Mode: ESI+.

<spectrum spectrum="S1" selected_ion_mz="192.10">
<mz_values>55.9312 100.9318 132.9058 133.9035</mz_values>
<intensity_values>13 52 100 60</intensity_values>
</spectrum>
Reads as inorganic or metal-containing ion. A better scan would help confirm this. (p = 0.78). Retention time: 7.2 min.

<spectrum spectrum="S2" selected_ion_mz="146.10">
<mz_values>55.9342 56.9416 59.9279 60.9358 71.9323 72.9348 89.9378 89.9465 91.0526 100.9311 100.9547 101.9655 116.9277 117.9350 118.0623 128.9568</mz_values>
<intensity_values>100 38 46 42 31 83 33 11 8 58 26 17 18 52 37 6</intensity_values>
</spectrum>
Reads as inorganic or metal-containing ion. (p = 0.80). Retention time: 7.2 min.

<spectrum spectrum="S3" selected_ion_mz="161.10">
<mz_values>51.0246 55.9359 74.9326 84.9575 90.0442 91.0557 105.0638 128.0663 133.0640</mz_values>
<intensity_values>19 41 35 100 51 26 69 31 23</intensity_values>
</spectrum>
Reads as inorganic or metal-containing ion. A better scan would help confirm this. (p = 0.78). Retention time: 7.2 min.

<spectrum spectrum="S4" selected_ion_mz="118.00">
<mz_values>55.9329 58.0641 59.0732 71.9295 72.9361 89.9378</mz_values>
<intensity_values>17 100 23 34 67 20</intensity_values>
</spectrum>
Reads as inorganic or metal-containing ion. (p = 0.80). Retention time: 7.2 min.

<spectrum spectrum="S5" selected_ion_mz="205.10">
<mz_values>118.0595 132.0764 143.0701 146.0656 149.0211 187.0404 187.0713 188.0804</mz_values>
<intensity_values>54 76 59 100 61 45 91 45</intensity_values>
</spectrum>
Reads as inorganic or metal-containing ion. A better scan would help confirm this. (p = 0.78). Retention time: 7.2 min.

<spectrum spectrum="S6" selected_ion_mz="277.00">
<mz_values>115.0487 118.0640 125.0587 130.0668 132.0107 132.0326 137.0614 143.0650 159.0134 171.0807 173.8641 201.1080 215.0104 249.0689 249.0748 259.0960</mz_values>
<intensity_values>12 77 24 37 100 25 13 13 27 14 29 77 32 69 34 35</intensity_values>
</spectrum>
Reads as inorganic or metal-containing ion. A better scan would help confirm this. (p = 0.78). Retention time: 7.2 min.

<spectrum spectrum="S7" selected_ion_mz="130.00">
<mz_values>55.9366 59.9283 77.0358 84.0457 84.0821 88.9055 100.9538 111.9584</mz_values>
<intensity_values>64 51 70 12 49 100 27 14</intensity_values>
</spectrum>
Reads as inorganic or metal-containing ion. (p = 0.80). Retention time: 7.2 min.

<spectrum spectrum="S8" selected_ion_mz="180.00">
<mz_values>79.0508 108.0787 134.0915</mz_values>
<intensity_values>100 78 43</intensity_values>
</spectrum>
Reads as inorganic or metal-containing ion. A better scan would help confirm this. (p = 0.78). Retention time: 7.2 min.

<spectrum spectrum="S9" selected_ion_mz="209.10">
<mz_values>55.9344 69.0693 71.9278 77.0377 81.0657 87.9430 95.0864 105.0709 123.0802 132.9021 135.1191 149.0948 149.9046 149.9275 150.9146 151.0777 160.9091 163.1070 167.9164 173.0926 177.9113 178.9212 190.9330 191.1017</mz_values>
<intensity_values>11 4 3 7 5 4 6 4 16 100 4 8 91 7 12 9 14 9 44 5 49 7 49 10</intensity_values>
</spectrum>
Reads as inorganic or metal-containing ion. (p = 0.80). Retention time: 7.2 min.

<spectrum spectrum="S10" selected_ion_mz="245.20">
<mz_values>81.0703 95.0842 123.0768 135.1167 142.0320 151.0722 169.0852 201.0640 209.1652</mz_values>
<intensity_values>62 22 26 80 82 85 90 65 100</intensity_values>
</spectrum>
Reads as inorganic or metal-containing ion. A better scan would help confirm this. (p = 0.78). Retention time: 7.2 min.

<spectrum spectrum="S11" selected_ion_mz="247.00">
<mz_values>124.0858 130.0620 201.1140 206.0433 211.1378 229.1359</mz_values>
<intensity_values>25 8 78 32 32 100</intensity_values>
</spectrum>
Reads as inorganic or metal-containing ion. A better scan would help confirm this. (p = 0.78). Retention time: 7.2 min.

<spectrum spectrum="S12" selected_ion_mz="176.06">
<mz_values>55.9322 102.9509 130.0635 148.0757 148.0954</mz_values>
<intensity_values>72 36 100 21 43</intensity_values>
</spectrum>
Reads as inorganic or metal-containing ion. A better scan would help confirm this. (p = 0.78). Retention time: 7.3 min.

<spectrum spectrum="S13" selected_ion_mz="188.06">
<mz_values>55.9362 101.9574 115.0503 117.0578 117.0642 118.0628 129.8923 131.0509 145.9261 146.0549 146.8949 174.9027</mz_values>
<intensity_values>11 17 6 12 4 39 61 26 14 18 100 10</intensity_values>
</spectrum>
Reads as inorganic or metal-containing ion. A better scan would help confirm this. (p = 0.78). Retention time: 7.3 min.

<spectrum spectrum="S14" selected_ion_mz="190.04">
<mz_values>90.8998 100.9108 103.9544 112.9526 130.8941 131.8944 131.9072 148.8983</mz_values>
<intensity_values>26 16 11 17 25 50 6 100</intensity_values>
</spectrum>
Reads as inorganic or metal-containing ion. (p = 0.80). Retention time: 7.3 min.

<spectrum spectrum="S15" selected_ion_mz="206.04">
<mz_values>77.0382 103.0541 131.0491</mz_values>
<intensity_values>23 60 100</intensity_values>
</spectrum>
Reads as inorganic or metal-containing ion. A better scan would help confirm this. (p = 0.78). Retention time: 7.3 min.

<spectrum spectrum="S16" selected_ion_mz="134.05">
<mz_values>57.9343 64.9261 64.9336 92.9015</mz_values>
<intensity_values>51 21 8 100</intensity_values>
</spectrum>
Reads as inorganic or metal-containing ion. (p = 0.80). Retention time: 7.3 min.

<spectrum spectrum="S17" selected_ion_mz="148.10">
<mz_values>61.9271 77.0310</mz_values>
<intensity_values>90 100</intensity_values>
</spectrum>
Reads as inorganic or metal-containing ion. A better scan would help confirm this. (p = 0.78). Retention time: 7.3 min.

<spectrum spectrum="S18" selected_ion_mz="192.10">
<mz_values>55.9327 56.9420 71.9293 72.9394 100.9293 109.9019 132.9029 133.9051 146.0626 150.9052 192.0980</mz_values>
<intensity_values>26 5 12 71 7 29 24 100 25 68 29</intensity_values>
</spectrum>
Reads as inorganic or metal-containing ion. (p = 0.80). Retention time: 7.3 min.

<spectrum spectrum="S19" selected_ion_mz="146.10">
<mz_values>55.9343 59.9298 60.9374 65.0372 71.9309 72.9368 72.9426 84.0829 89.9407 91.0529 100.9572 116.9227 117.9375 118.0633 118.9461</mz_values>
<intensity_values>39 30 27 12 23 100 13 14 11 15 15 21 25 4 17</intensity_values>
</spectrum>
Reads as inorganic or metal-containing ion. (p = 0.80). Retention time: 7.3 min.

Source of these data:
Organism: Mus musculus
Mass spectrometer: ABI Sciex 5600 TripleTOF
Treatment: none (chow diet)
Genotype: wild type
Material: serum
Sample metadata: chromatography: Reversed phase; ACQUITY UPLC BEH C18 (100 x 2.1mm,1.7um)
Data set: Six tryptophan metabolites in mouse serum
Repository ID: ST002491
